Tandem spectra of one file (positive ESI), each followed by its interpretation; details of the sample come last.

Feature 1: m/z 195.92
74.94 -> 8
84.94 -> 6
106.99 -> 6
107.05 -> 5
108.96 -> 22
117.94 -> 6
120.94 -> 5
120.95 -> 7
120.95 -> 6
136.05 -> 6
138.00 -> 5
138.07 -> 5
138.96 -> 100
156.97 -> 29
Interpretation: Reads as inorganic or metal-containing ion. Confidence 0.65. Observed at 3.9 min.

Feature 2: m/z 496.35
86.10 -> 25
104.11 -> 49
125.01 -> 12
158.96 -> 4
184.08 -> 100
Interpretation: Ion formula probably C24H51NO7P+. A better scan would help confirm this. Observed at 4.9 min.

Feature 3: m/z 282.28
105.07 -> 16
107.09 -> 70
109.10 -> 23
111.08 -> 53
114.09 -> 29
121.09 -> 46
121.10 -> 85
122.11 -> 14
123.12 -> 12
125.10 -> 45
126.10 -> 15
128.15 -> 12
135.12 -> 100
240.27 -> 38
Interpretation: Ion formula C18H36NO+; adduct and structure open. A better scan would help confirm this. Observed at 9.4 min.

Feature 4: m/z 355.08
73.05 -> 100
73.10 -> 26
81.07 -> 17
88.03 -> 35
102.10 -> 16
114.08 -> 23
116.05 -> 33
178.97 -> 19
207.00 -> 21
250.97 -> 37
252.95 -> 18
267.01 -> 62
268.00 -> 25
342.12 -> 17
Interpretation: Reads as inorganic or metal-containing ion. A better scan would help confirm this. Confidence 0.78. Observed at 13.4 min.

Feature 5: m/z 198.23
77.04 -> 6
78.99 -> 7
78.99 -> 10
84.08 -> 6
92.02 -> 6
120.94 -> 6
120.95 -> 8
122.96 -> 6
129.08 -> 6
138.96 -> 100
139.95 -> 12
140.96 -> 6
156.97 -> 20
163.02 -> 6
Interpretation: Reads as inorganic or metal-containing ion. Confidence 0.80. Observed at 7.0 min.

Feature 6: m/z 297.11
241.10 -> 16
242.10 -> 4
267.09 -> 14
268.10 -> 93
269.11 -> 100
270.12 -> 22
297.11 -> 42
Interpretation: Ion formula probably C20H13N2O+. A better scan would help confirm this. Observed at 3.6 min.

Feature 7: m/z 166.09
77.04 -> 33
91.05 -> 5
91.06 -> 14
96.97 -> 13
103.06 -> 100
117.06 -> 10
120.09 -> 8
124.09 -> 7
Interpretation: Ion formula probably C6H16NO2S+. Confidence 0.80. Observed at 3.4 min.
